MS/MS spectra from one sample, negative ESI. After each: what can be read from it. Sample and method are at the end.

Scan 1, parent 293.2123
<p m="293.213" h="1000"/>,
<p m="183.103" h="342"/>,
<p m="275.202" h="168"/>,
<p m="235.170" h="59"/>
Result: Tentatively the lipid FA 18:3;O (C18H30O3, [M-H]-).
Peaks: 293.213 precursor; 275.202 C18H27O2- loss of H2O; 235.170 C15H23O2- loss of C3H6O; 183.103 C10H15O3- loss of C8H14

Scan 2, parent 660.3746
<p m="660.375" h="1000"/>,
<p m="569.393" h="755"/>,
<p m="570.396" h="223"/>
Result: Likely formula C31H55N5O8 ([M+Cl]-, ion C31H55ClN5O8-). This scan alone may not settle the call.
Peaks: 660.375 precursor; 569.393 C29H53N4O7- loss of C2H2ClNO

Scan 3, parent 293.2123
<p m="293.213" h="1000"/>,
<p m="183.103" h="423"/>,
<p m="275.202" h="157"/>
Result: Probably FA 18:3;O, C18H30O3, as [M-H]-.
Peaks: 293.213 precursor; 275.202 C18H27O2- loss of H2O; 183.103 C10H15O3- loss of C8H14
